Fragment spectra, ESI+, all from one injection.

{"title": "S1", "precursorMz": 397.2558, "charge": "1+", "peak_list": [[83.0604, 6, "C4H7N2+"], [84.0808, 14, "C5H10N+"], [86.0964, 9, "C5H12N+"], [93.0447, 4], [95.0604, 5, "C5H7N2+"], [110.0713, 100, "C5H8N3+"], [129.1023, 25, "C6H13N2O+"], [130.0500, 4, "C5H8NO3+"], [138.0663, 4, "C6H8N3O+"], [147.0765, 7, "C5H11N2O3+"], [156.0769, 88, "C6H10N3O2+"], [178.1340, 24, "C10H16N3+"], [223.1555, 46, "C11H19N4O+"], [231.1243, 4], [242.1865, 5, "C12H24N3O2+"], [251.1504, 41, "C12H19N4O2+"], [260.1606, 7, "C11H22N3O4+"], [284.1719, 5, "C12H22N5O3+"], [397.2559, 23, "precursor"]]}
Result: Tentatively CCC(C)C(NC(=O)C(CCCCN)NC(=O)C(N)Cc1cnc[nH]1)C(=O)O or a related isomer (C18H32N6O4, [M+H]+). Estimated probability 0.52. tR 2.1 min.

{"title": "S2", "precursorMz": 552.2302, "charge": "1+", "peak_list": [[136.0757, 46, "C8H10NO+"], [137.0791, 21], [159.0765, 4, "C6H11N2O3+"], [187.0715, 3], [203.1028, 100, "C8H15N2O4+"], [204.1063, 47], [351.1389, 4, "C13H23N2O9+"], [367.1701, 7, "C14H27N2O9+"]]}
Result: Tentatively CC(NC(=O)C(N)CC(=O)O)C(=O)NC(Cc1ccc(O)cc1)C(=O)N1CCCC1C(=O)NC(CO)C(=O)O or a related isomer (C24H33N5O10, [M+H]+). Estimated probability 0.54. tR 1.8 min.
Ranked candidates for C24H33N5O10 [M+H]+: CC(NC(=O)C(N)CC(=O)O)C(=O)NC(Cc1ccc(O)cc1)C(=O)N1CCCC1C(=O)NC(CO)C(=O)O, p=54%; something else, p=46%

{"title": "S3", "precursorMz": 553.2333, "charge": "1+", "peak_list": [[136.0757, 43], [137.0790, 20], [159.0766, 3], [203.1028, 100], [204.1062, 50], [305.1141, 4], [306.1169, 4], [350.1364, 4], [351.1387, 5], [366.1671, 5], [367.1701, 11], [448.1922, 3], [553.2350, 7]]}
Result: Ion C24H34N5O10+, likely [M+H]+ of C24H33N5O10; structure open. What was isolated is the M+1 isotope of that ion. Estimated probability 0.92. tR 2.4 min.

{"title": "S4", "precursorMz": 169.0971, "charge": "1+", "peak_list": [[70.0650, 100, "C4H8N+ (C4H5NO2 lost)"], [72.0443, 15, "C3H6NO+ (C5H7NO lost)"], [96.0806, 5, "C6H10N+ (C2H3NO2 lost)"], [98.0599, 3], [121.0759, 16, "C7H9N2+ (CH4O2 lost)"], [124.0755, 3], [133.0759, 7, "C8H9N2+ (2 H2O lost)"], [141.1021, 6, "C7H13N2O+ (CO lost)"], [151.0864, 20, "C8H11N2O+ (H2O lost)"], [169.0970, 80, "precursor"]]}
Result: [M+H]+ of C8H12N2O2; best candidate, uncertain: Cyclo(-Ala-Pro), CC1N=C(O)C2CCCN2C1=O. Estimated probability 0.69. tR 2.3 min.
Ranked candidates for C8H12N2O2 [M+H]+: Cyclo(-Ala-Pro), CC1N=C(O)C2CCCN2C1=O, p=69%; something else, p=31%

{"title": "S5", "precursorMz": 552.2300, "charge": "1+", "peak_list": [[136.0757, 43, "C8H10NO+"], [159.0765, 5, "C6H11N2O3+"], [203.1027, 100, "C8H15N2O4+"], [305.1135, 5, "C15H17N2O5+"], [350.1350, 5, "C16H20N3O6+"], [366.1665, 11, "C17H24N3O6+"], [552.2311, 6, "precursor"]]}
Result: Tentatively CC(NC(=O)C(N)CC(=O)O)C(=O)NC(Cc1ccc(O)cc1)C(=O)N1CCCC1C(=O)NC(CO)C(=O)O or a related isomer (C24H33N5O10, [M+H]+). Estimated probability 0.54. tR 2.4 min.
Ranked candidates for C24H33N5O10 [M+H]+: CC(NC(=O)C(N)CC(=O)O)C(=O)NC(Cc1ccc(O)cc1)C(=O)N1CCCC1C(=O)NC(CO)C(=O)O, p=54%; something else, p=46%

{"title": "S6", "precursorMz": 408.1977, "charge": "1+", "peak_list": [[69.0697, 6, "C5H9+"], [86.0962, 38, "C5H12N+"], [100.1119, 8, "C6H14N+"], [128.1068, 100, "C7H14NO+"], [133.0606, 28, "C4H9N2O3+"], [164.1068, 6, "C10H14NO+"], [175.0712, 10, "C6H11N2O4+"], [211.0711, 5, "C9H11N2O4+"], [225.1231, 9, "C11H17N2O3+"], [229.1180, 7, "C10H17N2O4+"], [230.1385, 10, "C11H20NO4+"], [242.1497, 5, "C11H20N3O3+"], [246.1445, 29, "C10H20N3O4+"], [253.1180, 11], [270.1445, 6, "C12H20N3O4+"], [271.1285, 12, "C12H19N2O5+"], [288.1551, 84, "C12H22N3O5+"], [324.1552, 19, "C15H22N3O5+ (CH8O4 lost)"], [354.1658, 8, "C16H24N3O6+ (3 H2O lost)"], [355.1499, 5, "C16H23N2O7+ (2 H2O + NH3 lost)"], [372.1765, 9, "C16H26N3O7+ (2 H2O lost)"], [390.1870, 5, "C16H28N3O8+ (H2O lost)"]]}
Result: Ion C16H30N3O9+, likely [M+H]+ of C16H29N3O9; structure open. Estimated probability 0.89. tR 1.9 min.

{"title": "S7", "precursorMz": 450.2558, "charge": "1+", "peak_list": [[70.0651, 14, "C4H8N+"], [84.0808, 5, "C5H10N+"], [112.0758, 13, "C6H10NO+"], [112.0870, 4, "C5H10N3+"], [114.0915, 4], [153.1389, 4, "C9H17N2+"], [173.1400, 3], [181.1338, 8, "C10H17N2O+"], [217.1298, 9, "C8H17N4O3+"], [227.1393, 20, "C11H19N2O3+"], [249.1714, 4], [271.1652, 3], [288.2034, 7, "C12H26N5O3+"], [295.1768, 8], [330.2141, 92, "C14H28N5O4+"], [337.1725, 5], [355.1869, 6, "C17H27N2O6+ (CH9N3O2 lost)"], [414.2354, 8, "C18H32N5O6+ (2 H2O lost)"], [450.2564, 100, "precursor"]]}
Result: Ion formula probably C18H36N5O8+. Estimated probability 0.52. tR 2.4 min.

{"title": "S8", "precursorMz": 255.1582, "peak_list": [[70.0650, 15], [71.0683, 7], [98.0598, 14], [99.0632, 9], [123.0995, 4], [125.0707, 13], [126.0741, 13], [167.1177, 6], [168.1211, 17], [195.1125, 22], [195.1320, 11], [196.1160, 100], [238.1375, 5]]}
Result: By mass alone: 70.0650 C4H8N+. Possible markers: 70.0650 (proline immonium). No confident formula. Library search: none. tR 2.2 min.

{"title": "S9", "precursorMz": 361.2445, "charge": "1+", "peak_list": [[69.0698, 3, "C5H9+"], [74.0600, 13, "C3H8NO+"], [84.0444, 4, "C4H6NO+"], [84.0808, 46, "C5H10N+"], [86.0964, 33, "C5H12N+"], [101.0709, 9, "C4H9N2O+"], [101.1073, 2], [129.1022, 30, "C6H13N2O+"], [130.0499, 2], [130.0863, 35, "C6H12NO2+"], [142.1227, 10, "C8H16NO+"], [143.1180, 4, "C7H15N2O+"], [147.0764, 3, "C5H11N2O3+"], [147.1128, 64, "C6H15N2O2+"], [187.1441, 62, "C9H19N2O2+"], [215.1391, 13, "C10H19N2O3+"], [230.1499, 6, "C10H20N3O3+"], [233.1494, 2], [248.1605, 20, "C10H22N3O4+"], [260.1967, 3, "C12H26N3O3+"], [343.2339, 5, "C16H31N4O4+ (H2O lost)"], [361.2446, 100, "precursor"]]}
Result: Ion C16H33N4O5+, likely [M+H]+ of C16H32N4O5; structure open. Likely class: Polypeptides. Estimated probability 0.98. tR 1.8 min.
Ranked candidates for C16H32N4O5 [M+H]+: threonylisoleucyllysine, CCC(C)C(NC(=O)C(N)C(C)O)C(=O)NC(CCCCN)C(=O)O, p=18%; threonylleucyllysine, CC(C)CC(NC(=O)C(N)C(C)O)C(=O)NC(CCCCN)C(=O)O, p=5%; something else, p=77%

{"title": "S10", "precursorMz": 879.4204, "charge": "1+", "peak_list": [[110.0711, 8, "C5H8N3+"], [162.1027, 2, "C9H12N3+"], [164.1180, 2, "C9H14N3+"], [199.1077, 4, "C9H15N2O3+"], [217.1183, 3, "C9H17N2O4+"], [221.1031, 3, "C10H13N4O2+"], [227.1026, 6, "C10H15N2O4+"], [235.1194, 2, "C11H15N4O2+"], [263.1501, 2, "C13H19N4O2+"], [267.1089, 4], [336.1685, 2, "C16H18N9+"], [354.1771, 4], [356.1455, 7], [373.1723, 3], [424.1463, 2], [465.2094, 4], [475.1947, 2], [493.2042, 7], [635.3147, 6, "C28H43N8O9+"], [663.3101, 16], [709.3149, 6, "C30H45N8O12+"], [879.4219, 100, "precursor"]]}
Result: Tentatively CC(NC(=O)C(N)C(C)C)C(=O)N1CCCC1C(=O)NC(CCC(=O)O)C(=O)NC(CCC(=O)O)C(=O)NC(Cc1cnc[nH]1)C(=O)N1CCCC1C(=O)NC(C(=O)O)C(C)O or a related isomer (C38H58N10O14, [M+H]+). Estimated probability 0.52. tR 2.2 min.
Ranked candidates for C38H58N10O14 [M+H]+: CC(NC(=O)C(N)C(C)C)C(=O)N1CCCC1C(=O)NC(CCC(=O)O)C(=O)NC(CCC(=O)O)C(=O)NC(Cc1cnc[nH]1)C(=O)N1CCCC1C(=O)NC(C(=O)O)C(C)O, p=21%; something else, p=79%

{"title": "S11", "precursorMz": 235.1189, "charge": "1+", "peak_list": [[70.0650, 39, "C4H8N+ pyrrolinium (proline/pyrrolidine immonium)"], [71.0683, 19], [81.0445, 7, "C4H5N2+ (*Cc1cnc[nH]1)"], [82.0524, 23], [83.0557, 11], [83.0602, 16, "C4H7N2+ (*Cc1cnc[nH]1)"], [84.0635, 7], [93.0445, 10, "C5H5N2+"], [94.0479, 7], [110.0711, 100, "C5H8N3+ histidine immonium"], [111.0681, 16], [111.0744, 73], [162.1024, 5, "C9H12N3+ (C2H3NO2 lost)"], [163.1058, 19], [166.0609, 6, "C7H8N3O2+ (C4H7N lost)"], [167.0644, 8], [208.1272, 10], [218.1115, 8]]}
Result: Likely Cyclo(his-pro), O=C1C(Cc2cnc[nH]2)N=C(O)C2CCCN12 (C11H14N4O2, [M+H]+). Likely class: Carboxylic acids and derivatives. Estimated probability 0.83. tR 2.0 min.
Ranked candidates for C11H14N4O2 [M+H]+: Cyclo(his-pro), O=C1C(Cc2cnc[nH]2)N=C(O)C2CCCN12, p=83%; something else, p=17%

{"title": "S12", "precursorMz": 268.1039, "charge": "1+", "peak_list": [[136.0616, 100, "C5H6N5+"], [137.0588, 31], [137.0649, 95]]}
Result: [M+H]+ of C10H13N5O4; best candidate, uncertain: Adenosine, Nc1ncnc2c1ncn2C1OC(CO)C(O)C1O. Likely class: Purine nucleosides. Estimated probability 0.60. tR 2.5 min.
Ranked candidates for C10H13N5O4 [M+H]+: Adenosine, Nc1ncnc2c1ncn2C1OC(CO)C(O)C1O, p=60%; Nc1ncnc2c1ncn2C(CO)OC(C=O)CO, p=9%; something else, p=31%

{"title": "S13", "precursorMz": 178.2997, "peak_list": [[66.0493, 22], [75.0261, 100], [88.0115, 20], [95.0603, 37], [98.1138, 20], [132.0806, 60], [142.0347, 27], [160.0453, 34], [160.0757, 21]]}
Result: No confident formula. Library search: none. tR 2.2 min.

{"title": "S14", "precursorMz": 601.3193, "charge": "1+", "peak_list": [[84.0806, 17, "C5H10N+"], [86.0962, 6, "C5H12N+"], [129.1021, 22, "C6H13N2O+"], [195.1128, 4, "C10H15N2O2+"], [197.1281, 3, "C10H17N2O2+"], [205.0972, 5, "C11H13N2O2+"], [215.1391, 5, "C10H19N2O3+"], [222.1236, 10, "C11H16N3O2+"], [240.1342, 21, "C11H18N3O3+"], [243.1338, 3, "C11H19N2O4+"], [286.1394, 3, "C12H20N3O5+"], [323.1716, 4, "C15H23N4O4+"], [333.1553, 3, "C16H21N4O4+"], [341.1816, 3, "C15H25N4O5+"], [351.1665, 20, "C16H23N4O5+"], [353.2181, 3, "C17H29N4O4+"], [369.1773, 24, "C16H25N4O6+"], [436.2558, 3, "C21H34N5O5+"], [454.2665, 13, "C21H36N5O6+"], [464.2512, 3], [482.2612, 34, "C22H36N5O7+"], [601.3204, 100, "precursor"]]}
Result: Ion C26H45N6O10+, likely [M+H]+ of C26H44N6O10; structure open. Likely class: Polypeptides. A better scan would help confirm this. Estimated probability 0.84. tR 2.5 min.
Ranked candidates for C26H44N6O10 [M+H]+: CCC(C)C(NC(=O)C(CCC(=O)O)NC(=O)C(CCCCN)NC(=O)C1CCC(=O)N1)C(=O)NC(C(=O)O)C(C)O (in silico), p=10%; something else, p=90%

{"title": "S15", "precursorMz": 331.2341, "charge": "1+", "peak_list": [[72.0808, 5, "C4H10N+"], [84.0808, 92, "C5H10N+"], [86.0964, 15, "C5H12N+"], [101.1074, 5, "C5H13N2+"], [129.1023, 100, "C6H13N2O+"], [152.1435, 4], [197.1650, 14, "C11H21N2O+"], [203.1393, 6, "C9H19N2O3+"], [224.1761, 4], [242.1865, 10, "C12H24N3O2+ (C3H7NO2 lost)"], [331.2343, 37, "precursor"]]}
Result: Tentatively Lys-Ala-Leu, CC(C)CC(NC(=O)C(C)NC(=O)C(N)CCCCN)C(=O)O or a related isomer (C15H30N4O4, [M+H]+). Estimated probability 0.52. tR 2.5 min.
Ranked candidates for C15H30N4O4 [M+H]+: Lys-Ala-Ile, CCC(C)C(NC(=O)C(C)NC(=O)C(N)CCCCN)C(=O)O, p=30%; Lys-Ala-Leu, CC(C)CC(NC(=O)C(C)NC(=O)C(N)CCCCN)C(=O)O, p=12%; Lys-Ile-Ala, CCC(C)C(NC(=O)C(N)CCCCN)C(=O)NC(C)C(=O)O, p=5%; something else, p=53%

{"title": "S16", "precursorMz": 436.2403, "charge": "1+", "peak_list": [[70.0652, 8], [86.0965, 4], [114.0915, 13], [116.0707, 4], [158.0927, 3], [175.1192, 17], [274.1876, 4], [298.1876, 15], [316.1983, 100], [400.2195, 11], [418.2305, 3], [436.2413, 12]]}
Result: Precursor loses 2 H2O to 400.2195. By mass alone: 114.0915 C6H12NO+, 70.0652 C4H8N+. No confident formula. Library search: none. tR 2.1 min.

{"title": "S17", "precursorMz": 511.2509, "charge": "1+", "peak_list": [[70.0651, 42, "C4H8N+"], [86.0600, 5, "C4H8NO+"], [127.0866, 55, "C6H11N2O+"], [143.0816, 2], [155.0816, 34, "C7H11N2O2+"], [171.0766, 4, "C7H11N2O3+"], [187.1079, 28, "C8H15N2O3+"], [228.0980, 3, "C9H14N3O4+"], [244.1293, 4, "C10H18N3O4+"], [250.1188, 5, "C12H16N3O3+"], [268.1294, 9, "C12H18N3O4+"], [325.1510, 16, "C14H21N4O5+"], [357.1773, 26, "C15H25N4O6+"], [422.2041, 3], [454.2301, 9, "C20H32N5O7+ (C2H3NO lost)"], [466.2305, 2], [493.2409, 5, "C22H33N6O7+ (H2O lost)"], [511.2517, 100, "precursor"]]}
Result: Tentatively CC(NC(=O)C1CCCN1C(=O)CNC(=O)C1CC(O)CN1C(=O)C1CCCN1C(=O)CN)C(=O)O or a related isomer (C22H34N6O8, [M+H]+). Estimated probability 0.64. tR 1.8 min.
Ranked candidates for C22H34N6O8 [M+H]+: CC(NC(=O)C1CCCN1C(=O)CNC(=O)C1CC(O)CN1C(=O)C1CCCN1C(=O)CN)C(=O)O, p=64%; something else, p=36%

{"title": "S18", "precursorMz": 345.2246, "charge": "1+", "peak_list": [[60.0557, 4], [69.0699, 2, "C5H9+"], [70.0651, 15, "C4H8N+"], [72.0808, 2, "C4H10N+"], [75.0553, 4, "C2H7N2O+"], [86.0964, 26, "C5H12N+"], [112.0870, 4, "C5H10N3+"], [115.0866, 4, "C5H11N2O+"], [116.0706, 8, "C5H10NO2+"], [130.0975, 3, "C5H12N3O+"], [143.1180, 31, "C7H15N2O+"], [150.0914, 3, "C9H12NO+"], [156.1133, 2, "C7H14N3O+"], [158.0925, 10, "C6H12N3O2+"], [171.1129, 5, "C8H15N2O2+"], [175.1190, 31, "C6H15N4O2+"], [215.1139, 3, "C8H15N4O3+"], [253.1659, 3, "C12H21N4O2+ (C2H8N2O2 lost)"], [297.1448, 3], [310.1875, 8, "C14H24N5O3+ (H2O + NH3 lost)"], [328.1980, 4, "C14H26N5O4+ (NH3 lost)"], [345.2246, 100, "precursor"]]}
Result: Tentatively Gly-Ile-Arg, CCC(C)C(NC(=O)CN)C(=O)NC(CCCN=C(N)N)C(=O)O or a related isomer (C14H28N6O4, [M+H]+). Estimated probability 0.52. tR 2.0 min.

{"title": "S19", "precursorMz": 320.1817, "charge": "1+", "peak_list": [[60.0444, 11, "C2H6NO+"], [69.0699, 4], [86.0964, 41, "C5H12N+"], [87.0553, 6, "C3H7N2O+"], [98.0601, 7, "C5H8NO+"], [107.0492, 4, "C7H7O+"], [120.0655, 5, "C4H10NO3+"], [128.1070, 9, "C7H14NO+"], [136.0758, 3], [173.1285, 100, "C8H17N2O2+"], [201.1234, 15, "C9H17N2O3+"], [216.1020, 3], [233.1285, 9], [261.1234, 33], [302.1713, 4, "C13H24N3O5+ (H2O lost)"], [303.1453, 5]]}
Result: Ion C13H26N3O6+, likely [M+H]+ of C13H25N3O6; structure open. Likely class: Polypeptides. Estimated probability 0.96. tR 2.0 min.
Ranked candidates for C13H25N3O6 [M+H]+: Ser-Ile-Thr, CCC(C)C(NC(=O)C(N)CO)C(=O)NC(C(=O)O)C(C)O, p=30%; Ser-Leu-Thr, CC(C)CC(NC(=O)C(N)CO)C(=O)NC(C(=O)O)C(C)O, p=7%; something else, p=63%

{"title": "S20", "precursorMz": 455.2137, "charge": "1+", "peak_list": [[70.0650, 29, "C4H8N+"], [82.0649, 22, "C5H8N+"], [84.0443, 22, "C4H6NO+"], [84.0806, 53, "C5H10N+"], [102.0548, 26, "C4H8NO2+"], [181.0973, 18, "C9H13N2O2+"], [182.1004, 12], [183.1129, 19, "C9H15N2O2+"], [184.1163, 14], [209.0920, 16, "C10H13N2O3+"], [210.0955, 15], [229.1185, 35, "C10H17N2O4+"], [229.1336, 26, "C14H17N2O+"], [230.1218, 29], [275.1392, 100, "C15H19N2O3+"], [294.1815, 23, "C15H24N3O3+"], [336.1917, 16, "C17H26N3O4+"], [339.1384, 17], [372.1925, 46], [403.1874, 16], [420.2138, 28], [438.2248, 18]]}
Result: Ion C20H31N4O8+, likely [M+H]+ of C20H30N4O8; structure open. A better scan would help confirm this. Estimated probability 0.77. tR 2.4 min.

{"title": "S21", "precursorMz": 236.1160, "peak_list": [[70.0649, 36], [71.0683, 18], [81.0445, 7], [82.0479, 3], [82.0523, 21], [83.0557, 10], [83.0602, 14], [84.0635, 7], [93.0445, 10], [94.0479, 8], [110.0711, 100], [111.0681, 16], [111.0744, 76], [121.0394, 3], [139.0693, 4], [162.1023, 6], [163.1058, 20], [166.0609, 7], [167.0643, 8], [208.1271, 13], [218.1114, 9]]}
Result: By mass alone: 162.1023 C9H12N3+, 110.0711 C5H8N3+, 93.0445 C5H5N2+, 83.0602 C4H7N2+, 81.0445 C4H5N2+, 70.0649 C4H8N+. Possible markers: 110.0711 (histidine immonium), 70.0649 (proline immonium). No confident formula. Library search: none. tR 2.0 min.

{"title": "S22", "precursorMz": 245.0954, "charge": "1+", "peak_list": [[70.0651, 15, "C4H8N+"], [84.0444, 3], [125.0710, 24, "C6H9N2O+"], [153.1023, 4, "C8H13N2O+ (C2H4O2S lost)"], [181.0972, 100, "C9H13N2O2+ (CH4OS lost)"]]}
Result: Tentatively Cyclo(L-Pro-OMet), C[S+]([O-])CCC1NC(=O)C2CCCN2C1=O or a related isomer (C10H16N2O3S, [M+H]+). Likely class: Carboxylic acids and derivatives. Estimated probability 0.61. tR 2.4 min.
Ranked candidates for C10H16N2O3S [M+H]+: Cyclo(L-Pro-OMet), C[S+]([O-])CCC1NC(=O)C2CCCN2C1=O, p=61%; something else, p=39%

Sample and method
MS platform: Orbitrap Fusion Lumos
Preparation in this study: Culture extracted with methanol-water (4:1); reverse-phase C18 LC-MS, positive electrospray, Orbitrap Fusion Lumos.
Method: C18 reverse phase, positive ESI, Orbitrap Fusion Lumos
Extract: methanol-water (4:1)
Run type: medium control
Treatment: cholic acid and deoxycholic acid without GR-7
Material: culture
Dataset: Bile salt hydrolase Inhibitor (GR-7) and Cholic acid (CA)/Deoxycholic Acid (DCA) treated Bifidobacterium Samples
